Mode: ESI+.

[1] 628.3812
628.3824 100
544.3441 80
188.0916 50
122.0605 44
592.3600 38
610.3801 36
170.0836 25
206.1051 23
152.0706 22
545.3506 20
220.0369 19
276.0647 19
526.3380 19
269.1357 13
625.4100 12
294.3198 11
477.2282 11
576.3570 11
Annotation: Mass differences fit 2 H2O to 592.3600. Retention 502 s.

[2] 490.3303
490.3307 100 precursor
318.3145 25 C22H40N+ (C3H9O6P lost)
155.0131 16
336.3237 11 C22H42NO+ (C3H7O5P lost)
275.2754 11 C20H35+
472.3170 8 C25H47NO5P+ (H2O lost)
98.9850 8 H4O4P+
229.0434 8
183.0381 7
488.3511 6
319.3234 6
361.2760 5 C23H37O3+ (C2H12NO3P lost)
473.3196 5
189.1688 5
437.3451 5
401.2938 5
377.2662 5
177.1278 5 C12H17O+
Annotation: A weak lead: LPE O-20:3, C25H48NO6P, [M+H]+. This scan alone may not settle the call. Estimated probability 0.69. Retention 495 s.

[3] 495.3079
155.0117 100
495.3105 61
229.0484 46
104.1065 40
184.0735 29
173.0236 27
98.9824 24
247.0601 12
95.0856 12 C7H11+
125.0008 10 C2H6O4P+
166.0643 8
492.3363 7
493.2719 6
83.0849 6 C6H11+
353.3109 6
493.3046 6
323.3038 5
493.3694 5
Annotation: A weak lead: LPG O-18:2, C24H47O8P, [M+H]+. Estimated probability 0.68. Retention 496 s.

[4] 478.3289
341.3066 100 C21H41O3+ (C3H8NO3P lost)
464.3141 16 C23H47NO6P+ (CH2 lost)
310.3108 13 C20H40NO+ (C4H9O5P lost)
478.3302 12 precursor
342.3083 10
216.0610 4
421.2704 3
476.3677 3
306.3212 3
155.0143 3
223.1663 2
267.2693 2
324.3289 2
173.0188 2
Annotation: Tentative composition C24H49NO6P+. Likely class: Glycerophospholipids. Estimated probability 0.85. Retention 503 s.
Possible structures for C24H50NO7P [M+H-H2O]+ (probability): CCCCCCCCCCCCCCCCCC(=O)OCC(O)COP(=O)(O)OCCNC 25%; not listed 75%

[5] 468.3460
468.3463 100 precursor
425.3051 25 C21H46O6P+ (C2H5N lost)
466.3321 15
450.3365 13 C23H49NO5P+ (H2O lost)
294.3175 7 C20H40N+ (C3H11O6P lost)
426.3142 6
75.0424 5
142.0272 5 C2H9NO4P+
155.0108 4 C3H8O5P+
98.9823 4
451.3460 3
407.2900 3 C21H44O5P+ (C2H7NO lost)
448.3494 2
327.3267 2 C21H43O2+ (C2H8NO4P lost)
283.1746 2
89.0617 2
133.1011 2 C10H13+
173.0224 2
Annotation: A weak lead: LPE O-18:0, C23H50NO6P, [M+H]+. Estimated probability 0.51. Retention 513 s.

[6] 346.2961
237.2217 100 C16H29O+ (C3H11NO3 lost)
311.1885 68
344.2643 60
311.2594 56 C19H35O3+ (H2O + NH3 lost)
329.2677 55 C19H37O4+ (NH3 lost)
219.2128 45 C16H27+ (C3H13NO4 lost)
135.1178 28 C10H15+
329.2028 27
312.2696 21
97.1000 20 C7H13+
240.2650 19
223.0483 19
95.0851 19 C7H11+
109.1014 19 C8H13+
137.1349 17
312.1881 17
255.2309 15 C16H31O2+ (C3H9NO2 lost)
111.1163 14 C8H15+
Annotation: Likely the lipid MG 16:1 (C19H36O4, [M+NH4]+). Estimated probability 0.77. Retention 528 s.

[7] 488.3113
488.3129 100 precursor
445.2710 59 C21H43NaO6P+ (C2H5N lost)
447.2840 25
446.2748 17
485.3218 14
176.9922 13 C3H7NaO5P+
486.3266 12
120.9667 8
365.3009 6 C21H42NaO3+ (C2H6NO3P lost)
473.3600 5
105.0691 5
363.2863 5 C21H40NaO3+ (C2H8NO3P lost)
145.0978 5
485.8100 5
262.1490 4
427.2761 4
223.1738 4
429.2790 4
Annotation: A weak lead: LPE O-18:1, C23H48NO6P, [M+Na]+. Estimated probability 0.51. Retention 521 s.

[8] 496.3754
496.3778 100 precursor
104.1063 31 C5H14NO+
155.0114 29 C3H8O5P+
184.0738 27 C5H15NO4P+
494.3594 18
327.2915 18 C20H39O3+ (C5H16NO3P lost)
229.0465 13
124.9992 12 C2H6O4P+
98.9847 11 H4O4P+
173.0216 9 C3H10O6P+
105.1102 6
230.0555 5
86.0962 5 C5H12N+
95.0846 4 C7H11+
97.1019 4 C7H13+
93.0691 4 C7H9+
353.3074 4 C22H41O3+ (C3H14NO3P lost)
247.0580 3
Annotation: A weak lead: LPE O-20:0, C25H54NO6P, [M+H]+. Estimated probability 0.59. Retention 491 s.

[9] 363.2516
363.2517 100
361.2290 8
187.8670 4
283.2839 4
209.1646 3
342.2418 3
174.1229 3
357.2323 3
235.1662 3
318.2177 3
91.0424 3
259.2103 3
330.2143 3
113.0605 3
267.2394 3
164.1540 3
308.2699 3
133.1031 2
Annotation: Tentative composition C22H35O4+. This scan alone may not settle the call. Retention 509 s.

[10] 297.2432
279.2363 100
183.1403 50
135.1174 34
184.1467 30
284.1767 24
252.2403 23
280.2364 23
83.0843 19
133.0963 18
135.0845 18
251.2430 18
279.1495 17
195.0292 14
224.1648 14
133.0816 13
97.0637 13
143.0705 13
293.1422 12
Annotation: Tentative composition C18H33O3+. Some main peaks are unassigned, so the spectrum may be mixed. Retention 498 s.

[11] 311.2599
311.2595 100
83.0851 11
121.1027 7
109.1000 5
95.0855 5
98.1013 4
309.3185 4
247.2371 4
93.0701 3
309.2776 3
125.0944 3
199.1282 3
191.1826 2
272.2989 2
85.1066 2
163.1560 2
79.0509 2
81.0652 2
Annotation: Tentative composition C19H35O3+. Retention 527 s.

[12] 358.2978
265.2540 100 C18H33O+ (C2H7NO3 lost)
305.2463 55 C20H33O2+ (2 H2O + NH3 lost)
339.2891 37
247.2445 30 C18H31+ (C2H9NO4 lost)
111.0810 26 C7H11O+
358.2985 24 precursor
356.3636 22
95.0836 22
163.1485 19 C12H19+ (C8H21NO4 lost)
211.1175 18
248.2531 18
160.1093 17
179.1480 16
201.1515 16
324.2657 15
321.3131 15
109.1021 14 C8H13+
155.1073 14 C9H15O2+
Annotation: Likely formula C20H36O4 ([M+NH4]+, ion C20H40NO4+). This scan alone may not settle the call. Estimated probability 0.85. Retention 501 s.

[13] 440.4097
440.4097 100 precursor
340.3217 36 C21H42NO2+ (C6H12O lost)
283.2661 26 C18H35O2+ (C9H19NO lost)
385.3131 24
341.3239 7
300.2951 5
403.3236 5
140.0676 5
386.3112 4
387.3176 4
215.1786 4 C16H23+
284.2718 3
438.3477 3
313.2701 3
243.2175 3
404.3274 2
93.0691 2 C7H9+
421.3292 2
Annotation: Tentative composition C27H54NO3+. This scan alone may not settle the call. Estimated probability 0.80. Retention 515 s.

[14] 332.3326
332.3322 100 precursor
240.2695 26 C16H34N+ (C7H8 lost)
91.0537 11 C7H7+
313.2747 6
330.3360 5
241.2767 4
312.3274 3
95.0850 2 C7H11+
239.2382 2
330.2554 2
83.0860 2 C6H11+
119.0887 1
123.1181 1 C9H15+
149.0996 1
241.1910 1
169.0697 1
225.0971 1
174.1199 1
Annotation: Likely Benzyl-dimethyl-tetradecylammonium, CCCCCCCCCCCCCC[N+](C)(C)Cc1ccccc1 or a close isomer (C23H42N, [M]+). Likely class: Benzene and substituted derivatives. Estimated probability 0.85. Retention 493 s.
Possible structures for C23H42N [M]+ (probability): Benzyl-dimethyl-tetradecylammonium, CCCCCCCCCCCCCC[N+](C)(C)Cc1ccccc1 85%; not listed 15%

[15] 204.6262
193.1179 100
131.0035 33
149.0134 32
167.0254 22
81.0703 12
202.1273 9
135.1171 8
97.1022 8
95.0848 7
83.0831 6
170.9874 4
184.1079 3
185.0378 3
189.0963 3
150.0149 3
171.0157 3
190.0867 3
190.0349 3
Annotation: Unknown. Retention 530 s.

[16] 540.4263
540.4271 100 precursor
340.3227 55 C21H42NO2+
283.2651 30 C18H35O2+
123.1167 17 C9H15+
537.4136 15
341.3267 13
284.2657 9
104.1060 5 C5H14NO+
184.0734 5
538.3976 5
519.3051 4
117.0546 3 C5H9O3+
145.0886 3
313.2759 3 C19H37O3+
366.3364 3 C23H44NO2+ (C8H14O4 lost)
367.3221 2 C23H43O3+ (C8H15NO3 lost)
125.0005 2
185.0709 2
Annotation: Likely formula C31H57NO6 ([M+H]+, ion C31H58NO6+). Likely class: Fatty Acyls. Estimated probability 0.76. Retention 531 s.
Possible structures for C31H57NO6 [M+H]+ (probability): CCCCCCCCCCCCCCCC(=O)OCCN1C(C)(C)CC(OC(=O)CCC(=O)O)CC1(C)C (in silico) 23%; not listed 77%

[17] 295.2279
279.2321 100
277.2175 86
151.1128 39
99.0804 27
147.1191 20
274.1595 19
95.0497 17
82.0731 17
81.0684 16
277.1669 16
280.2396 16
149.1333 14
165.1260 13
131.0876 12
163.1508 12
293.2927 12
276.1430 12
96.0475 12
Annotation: The ion is C18H31O3+. Retention 489 s.

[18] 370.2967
353.2687 100 C21H37O4+ (NH3 lost)
261.2236 89 C18H29O+ (C3H11NO3 lost)
243.2053 32
149.1334 28 C11H17+
335.2566 23 C21H35O3+ (H2O + NH3 lost)
131.0844 22 C10H11+
159.1165 19 C12H15+
262.2246 17
187.1514 17
196.1143 17
263.2344 15
368.2524 15
335.1985 14
336.2620 14
244.2139 13
279.2231 12
354.2803 12
341.7083 11
Annotation: Tentative composition C21H40NO4+. Estimated probability 0.56. Retention 513 s.

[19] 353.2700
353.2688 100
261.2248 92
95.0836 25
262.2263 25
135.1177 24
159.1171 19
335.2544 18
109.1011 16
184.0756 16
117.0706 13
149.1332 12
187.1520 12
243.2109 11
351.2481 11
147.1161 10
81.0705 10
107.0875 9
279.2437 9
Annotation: The ion is C21H37O4+. This scan alone may not settle the call. Retention 511 s.

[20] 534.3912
534.3903 100 precursor
104.1064 43 C5H14NO+
184.0750 30
532.3700 29
531.3587 25
391.3208 13 C25H43O3+ (C3H14NO3P lost)
339.2963 9
365.3023 9 C23H41O3+ (C5H16NO3P lost)
392.3326 9 C21H47NO3P+ (C7H10O3 lost)
86.0938 8
517.3943 8
124.9964 7
95.0849 7 C7H11+
211.2064 5 C14H27O+
139.0804 5
217.1568 5
135.1198 5
83.0841 5 C6H11+
Annotation: Likely the lipid LPC O-20:2 (C28H56NO6P, [M+H]+). Estimated probability 0.74. Retention 500 s.

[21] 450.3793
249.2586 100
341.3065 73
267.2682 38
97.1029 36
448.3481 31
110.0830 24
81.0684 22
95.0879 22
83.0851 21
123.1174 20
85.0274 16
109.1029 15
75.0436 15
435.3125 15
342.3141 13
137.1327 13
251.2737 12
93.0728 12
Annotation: By mass alone: 123.1174 C9H15+, 109.1029 C8H13+, 97.1029 C7H13+, 83.0851 C6H11+, 75.0436 C3H7O2+. Retention 515 s.

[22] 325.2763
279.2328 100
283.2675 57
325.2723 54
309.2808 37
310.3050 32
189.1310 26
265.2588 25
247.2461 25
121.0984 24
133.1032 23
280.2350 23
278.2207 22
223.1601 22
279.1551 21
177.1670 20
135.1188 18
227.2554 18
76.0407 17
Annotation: The ion is C20H37O3+. This scan alone may not settle the call. Some main peaks are unassigned, so the spectrum may be mixed. Retention 503 s.

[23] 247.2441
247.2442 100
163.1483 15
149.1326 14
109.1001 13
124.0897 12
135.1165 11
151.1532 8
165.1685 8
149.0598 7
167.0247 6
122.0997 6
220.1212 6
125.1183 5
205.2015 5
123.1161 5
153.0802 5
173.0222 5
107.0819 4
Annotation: Tentative composition C18H31+. Retention 510 s.

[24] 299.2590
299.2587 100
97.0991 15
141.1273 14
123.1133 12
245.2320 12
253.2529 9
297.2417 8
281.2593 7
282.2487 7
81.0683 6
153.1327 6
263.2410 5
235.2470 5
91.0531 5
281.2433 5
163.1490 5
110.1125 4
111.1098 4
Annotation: Tentative composition C18H35O3+. Retention 522 s.

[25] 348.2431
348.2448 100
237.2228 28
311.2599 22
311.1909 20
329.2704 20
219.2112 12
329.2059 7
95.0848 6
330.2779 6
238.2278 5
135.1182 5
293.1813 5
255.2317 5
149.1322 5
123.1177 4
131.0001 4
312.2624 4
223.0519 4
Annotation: By mass alone: 135.1182 C10H15+, 123.1177 C9H15+. Retention 525 s.

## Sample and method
Source: Mus musculus
Instrument: maXis
Preparation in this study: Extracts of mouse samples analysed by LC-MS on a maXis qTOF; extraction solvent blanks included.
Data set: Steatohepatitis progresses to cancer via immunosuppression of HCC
Tags: HCC, NAFLD, NASH
